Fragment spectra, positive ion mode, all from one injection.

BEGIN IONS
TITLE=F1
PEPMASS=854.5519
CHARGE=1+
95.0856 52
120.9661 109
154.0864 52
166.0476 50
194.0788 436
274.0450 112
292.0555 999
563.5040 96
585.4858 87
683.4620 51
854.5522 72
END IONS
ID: Ion formula probably C44H82NNaO11P+. Estimated probability 0.58. Observed at 19.6 min.

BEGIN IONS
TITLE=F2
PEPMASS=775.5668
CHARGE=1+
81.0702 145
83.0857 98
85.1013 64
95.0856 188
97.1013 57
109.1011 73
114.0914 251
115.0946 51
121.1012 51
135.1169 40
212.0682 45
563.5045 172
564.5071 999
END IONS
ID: Ion formula probably C42H81NO9P+. What was isolated is the M+1 isotope of that ion. Observed at 19.8 min.

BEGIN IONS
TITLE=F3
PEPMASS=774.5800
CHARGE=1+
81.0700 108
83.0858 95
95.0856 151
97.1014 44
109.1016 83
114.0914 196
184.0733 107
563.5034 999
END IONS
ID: By mass alone: 109.1016 C8H13+, 95.0856 C7H11+, 83.0858 C6H11+, 81.0700 C6H9+. Observed at 19.5 min.

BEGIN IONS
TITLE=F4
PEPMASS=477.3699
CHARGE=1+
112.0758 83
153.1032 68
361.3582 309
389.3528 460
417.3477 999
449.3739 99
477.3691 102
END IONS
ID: Ion formula probably C28H49N2O4+. Estimated probability 0.54. Observed at 19.7 min.

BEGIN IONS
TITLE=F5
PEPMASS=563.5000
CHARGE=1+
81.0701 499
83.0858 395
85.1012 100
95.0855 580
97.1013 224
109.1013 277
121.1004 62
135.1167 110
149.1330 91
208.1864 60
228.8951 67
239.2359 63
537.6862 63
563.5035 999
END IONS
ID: Ion formula probably C36H67O4+. Estimated probability 0.63. Observed at 18.7 min.

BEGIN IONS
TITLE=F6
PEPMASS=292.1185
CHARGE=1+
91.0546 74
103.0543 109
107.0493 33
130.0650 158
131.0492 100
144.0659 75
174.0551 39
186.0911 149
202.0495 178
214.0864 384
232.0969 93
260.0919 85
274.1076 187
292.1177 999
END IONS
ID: Ion formula C15H18NO5+; adduct and structure open. Class: Carboxylic acids and derivatives. A better scan would help confirm this. Estimated probability 0.95. Observed at 8.6 min.

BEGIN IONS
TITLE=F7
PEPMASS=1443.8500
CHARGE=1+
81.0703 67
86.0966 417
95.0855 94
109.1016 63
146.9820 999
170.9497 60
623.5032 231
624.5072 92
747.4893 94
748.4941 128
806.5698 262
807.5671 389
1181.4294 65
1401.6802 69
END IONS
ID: By mass alone: 109.1016 C8H13+, 95.0855 C7H11+, 86.0966 C5H12N+, 81.0703 C6H9+. Commonly read as 86.0966 (leucine or isoleucine immonium), though other structures fit. Observed at 19.1 min.

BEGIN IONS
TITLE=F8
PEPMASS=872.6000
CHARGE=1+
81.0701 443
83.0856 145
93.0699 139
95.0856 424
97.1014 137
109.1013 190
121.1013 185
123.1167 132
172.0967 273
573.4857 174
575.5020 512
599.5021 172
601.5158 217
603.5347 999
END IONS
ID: Ion C47H87NO11P+, likely [M+H]+ of C47H86NO11P; structure open. Estimated probability 0.74. Observed at 19.4 min.

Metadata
Organism or sample type: Serratia plymuthica
Mass spectrometer: Q-Exactive
Preparation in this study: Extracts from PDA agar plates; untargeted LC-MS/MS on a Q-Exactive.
This injection: treatment: monoculture; medium: PDA agar
Title: Fusarium - Serratia Interaction
Tags: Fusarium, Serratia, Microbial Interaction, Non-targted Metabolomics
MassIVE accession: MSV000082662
